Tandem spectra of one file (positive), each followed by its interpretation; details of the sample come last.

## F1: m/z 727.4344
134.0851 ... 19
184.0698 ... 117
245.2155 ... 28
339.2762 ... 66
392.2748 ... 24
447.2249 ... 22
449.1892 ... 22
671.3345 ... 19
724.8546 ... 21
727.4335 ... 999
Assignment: No confident match or formula. Elutes at 401 s.

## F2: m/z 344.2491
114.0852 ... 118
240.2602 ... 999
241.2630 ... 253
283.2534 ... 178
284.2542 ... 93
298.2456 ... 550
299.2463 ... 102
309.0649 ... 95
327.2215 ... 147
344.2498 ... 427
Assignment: Losses from the precursor: NH3 to 327.2215, CH2O2 to 298.2456. Elutes at 422 s.

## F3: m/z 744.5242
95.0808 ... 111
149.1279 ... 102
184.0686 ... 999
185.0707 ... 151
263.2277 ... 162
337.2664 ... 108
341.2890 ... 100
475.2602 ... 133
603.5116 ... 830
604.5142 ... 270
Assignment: Unassigned. Elutes at 471 s.

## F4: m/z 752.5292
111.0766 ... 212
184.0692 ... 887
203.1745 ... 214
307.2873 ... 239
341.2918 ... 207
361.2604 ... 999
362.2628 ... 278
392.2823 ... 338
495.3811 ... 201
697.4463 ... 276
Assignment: Unassigned. Elutes at 475 s.

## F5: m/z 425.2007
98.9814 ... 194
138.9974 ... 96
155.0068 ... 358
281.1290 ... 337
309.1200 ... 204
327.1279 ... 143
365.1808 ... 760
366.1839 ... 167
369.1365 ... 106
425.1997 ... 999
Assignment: Losses from the precursor: C4H8 to 369.1365, C2H4O2 to 365.1808. Elutes at 482 s.

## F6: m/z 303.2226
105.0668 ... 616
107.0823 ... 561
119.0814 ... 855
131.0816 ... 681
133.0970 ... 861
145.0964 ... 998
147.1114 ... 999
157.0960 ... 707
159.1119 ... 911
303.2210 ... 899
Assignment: Not annotated. Elutes at 483 s.

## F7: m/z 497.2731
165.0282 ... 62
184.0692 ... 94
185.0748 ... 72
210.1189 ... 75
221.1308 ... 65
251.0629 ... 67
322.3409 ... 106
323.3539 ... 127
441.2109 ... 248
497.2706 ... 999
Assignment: Losses from the precursor: C4H8 to 441.2109. Elutes at 491 s.

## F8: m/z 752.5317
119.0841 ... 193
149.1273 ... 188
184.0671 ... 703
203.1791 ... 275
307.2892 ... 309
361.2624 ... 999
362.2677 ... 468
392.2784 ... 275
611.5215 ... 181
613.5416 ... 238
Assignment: Low-mass fragments fit 149.1273 C6H17N2O2+. Elutes at 496 s.

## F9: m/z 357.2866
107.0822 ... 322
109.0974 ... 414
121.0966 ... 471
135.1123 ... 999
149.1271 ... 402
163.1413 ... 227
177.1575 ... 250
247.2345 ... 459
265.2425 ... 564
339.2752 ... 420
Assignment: Losses from the precursor: H2O to 339.2752. Low-mass fragments fit 149.1271 C6H17N2O2+. Elutes at 501 s.

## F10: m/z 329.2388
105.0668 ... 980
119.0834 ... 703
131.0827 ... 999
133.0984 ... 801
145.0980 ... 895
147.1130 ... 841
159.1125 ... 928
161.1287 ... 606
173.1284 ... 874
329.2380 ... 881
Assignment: No confident match or formula. Elutes at 514 s.

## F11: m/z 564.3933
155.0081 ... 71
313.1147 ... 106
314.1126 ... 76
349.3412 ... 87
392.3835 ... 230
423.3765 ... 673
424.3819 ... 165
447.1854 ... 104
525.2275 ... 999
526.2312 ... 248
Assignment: Losses from the precursor: C2H8NO4P to 423.3765. Elutes at 526 s.

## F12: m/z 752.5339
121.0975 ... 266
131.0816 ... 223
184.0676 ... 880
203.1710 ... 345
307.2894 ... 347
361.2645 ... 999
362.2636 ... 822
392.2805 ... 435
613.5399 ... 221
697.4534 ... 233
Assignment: Unknown. Elutes at 528 s.

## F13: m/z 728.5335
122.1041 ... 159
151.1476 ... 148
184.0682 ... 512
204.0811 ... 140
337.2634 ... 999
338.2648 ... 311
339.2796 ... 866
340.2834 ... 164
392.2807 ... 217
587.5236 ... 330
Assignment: Low-mass fragments fit 151.1476 C11H19+. Elutes at 529 s.

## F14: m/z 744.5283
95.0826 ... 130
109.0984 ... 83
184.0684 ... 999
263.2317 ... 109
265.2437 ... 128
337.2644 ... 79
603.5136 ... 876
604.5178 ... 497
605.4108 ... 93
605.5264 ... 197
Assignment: Losses from the precursor: C2H8NO4P to 603.5136. Elutes at 529 s.

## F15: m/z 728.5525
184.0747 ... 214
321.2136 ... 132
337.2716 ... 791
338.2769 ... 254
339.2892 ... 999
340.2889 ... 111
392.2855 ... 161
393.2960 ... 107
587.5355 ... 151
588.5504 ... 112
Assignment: Best ion formula, uncertain: C41H79NO7P+. Class: Glycerophospholipids. Estimated probability 0.76. Elutes at 563 s.
Peak assignments: 587.5355: C39H71O3+; 393.2960: C24H41O4+; 339.2892: C21H39O3+; 337.2716: C21H37O3+; 184.0747: C12H10NO+

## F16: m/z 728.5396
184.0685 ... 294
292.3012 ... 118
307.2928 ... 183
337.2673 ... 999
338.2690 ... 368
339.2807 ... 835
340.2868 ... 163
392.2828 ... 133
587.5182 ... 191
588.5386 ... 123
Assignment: Losses from the precursor: C2H8NO4P to 587.5182. Elutes at 592 s.

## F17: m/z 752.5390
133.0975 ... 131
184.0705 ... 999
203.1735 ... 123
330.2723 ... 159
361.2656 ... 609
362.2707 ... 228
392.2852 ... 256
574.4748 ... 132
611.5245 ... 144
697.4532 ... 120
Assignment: Losses from the precursor: C2H8NO4P to 611.5245. Elutes at 602 s.

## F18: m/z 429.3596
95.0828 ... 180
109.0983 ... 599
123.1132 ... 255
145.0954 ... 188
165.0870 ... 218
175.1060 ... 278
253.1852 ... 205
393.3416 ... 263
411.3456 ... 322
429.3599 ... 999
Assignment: Low-mass fragments fit 145.0954 C6H13N2O2+. Elutes at 631 s.

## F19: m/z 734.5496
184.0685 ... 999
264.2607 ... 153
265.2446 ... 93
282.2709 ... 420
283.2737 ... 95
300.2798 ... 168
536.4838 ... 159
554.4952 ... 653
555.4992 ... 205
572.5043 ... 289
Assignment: Best ion formula, uncertain: C43H77NO6P+. A better scan would help confirm this. Some main peaks are unassigned, so the spectrum may be mixed. Elutes at 634 s.

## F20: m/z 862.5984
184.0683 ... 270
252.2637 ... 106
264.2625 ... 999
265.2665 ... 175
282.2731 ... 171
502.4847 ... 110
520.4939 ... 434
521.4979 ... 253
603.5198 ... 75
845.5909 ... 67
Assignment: Best ion formula, uncertain: C47H86NNaO9P+. Another ion of the same compound would help confirm this. Some main peaks are unassigned, so the spectrum may be mixed. Elutes at 651 s.

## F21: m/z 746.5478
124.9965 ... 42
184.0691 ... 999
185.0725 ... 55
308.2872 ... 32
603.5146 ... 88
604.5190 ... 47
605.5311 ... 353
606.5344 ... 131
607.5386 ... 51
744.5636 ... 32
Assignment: Best ion formula, uncertain: C44H77NO6P+. A better scan would help confirm this. Some main peaks are unassigned, so the spectrum may be mixed. Elutes at 661 s.

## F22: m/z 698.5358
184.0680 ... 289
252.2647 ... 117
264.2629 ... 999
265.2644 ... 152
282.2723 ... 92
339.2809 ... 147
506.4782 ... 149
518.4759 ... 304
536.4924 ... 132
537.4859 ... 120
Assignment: Losses from the precursor: C6H12O6 to 518.4759. Elutes at 674 s.

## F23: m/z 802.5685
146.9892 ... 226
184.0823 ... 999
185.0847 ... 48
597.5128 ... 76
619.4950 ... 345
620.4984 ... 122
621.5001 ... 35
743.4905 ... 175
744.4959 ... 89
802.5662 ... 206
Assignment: Best ion formula, uncertain: C45H82NNaO7P+. Another ion of the same compound would help confirm this. Elutes at 690 s.

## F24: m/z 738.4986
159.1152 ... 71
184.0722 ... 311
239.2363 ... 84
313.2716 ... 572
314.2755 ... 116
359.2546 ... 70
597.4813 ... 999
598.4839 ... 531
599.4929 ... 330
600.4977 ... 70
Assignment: Composition C41H73NO8P+; not identified further. Class: Glycerophospholipids. Estimated probability 1.00. Elutes at 699 s.
Peak assignments: 359.2546: C23H35O3+; 313.2716: C19H37O3+; 239.2363: C16H31O+; 184.0722: C5H15NO4P+; 159.1152: C12H15+

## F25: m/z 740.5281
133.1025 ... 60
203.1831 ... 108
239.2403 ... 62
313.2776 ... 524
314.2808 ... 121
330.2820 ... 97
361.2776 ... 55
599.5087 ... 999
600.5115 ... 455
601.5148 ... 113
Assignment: Composition C41H75NO8P+; not identified further. Elutes at 730 s.

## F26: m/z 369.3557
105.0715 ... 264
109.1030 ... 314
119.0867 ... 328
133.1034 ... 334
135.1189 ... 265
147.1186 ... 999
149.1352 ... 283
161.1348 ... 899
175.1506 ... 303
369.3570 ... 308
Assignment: Not annotated. Elutes at 731 s.

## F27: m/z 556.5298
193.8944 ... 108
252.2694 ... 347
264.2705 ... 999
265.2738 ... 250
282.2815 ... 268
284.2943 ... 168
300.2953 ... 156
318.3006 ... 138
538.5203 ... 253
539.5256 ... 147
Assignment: Composition C34H70NO4+; not identified further. Elutes at 749 s.

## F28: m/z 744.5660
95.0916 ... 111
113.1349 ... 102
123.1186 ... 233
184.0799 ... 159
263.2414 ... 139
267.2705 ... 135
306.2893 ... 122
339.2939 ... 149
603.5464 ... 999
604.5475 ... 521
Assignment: Losses from the precursor: C2H8NO4P to 603.5464. Elutes at 971 s.

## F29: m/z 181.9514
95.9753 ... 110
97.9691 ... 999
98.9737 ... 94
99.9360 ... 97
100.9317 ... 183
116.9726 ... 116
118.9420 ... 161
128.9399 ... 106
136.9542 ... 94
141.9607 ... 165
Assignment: Reads as inorganic or metal-containing ion. Estimated probability 0.80. Elutes at 1000 s.

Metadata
Sample origin: Homo sapiens
Acquired on: maXis
Study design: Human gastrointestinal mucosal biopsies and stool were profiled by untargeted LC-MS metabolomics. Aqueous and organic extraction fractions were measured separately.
Run details: material: gastrointestinal mucosal biopsy or stool; method: organic extract, maXis
Study: Human dataset
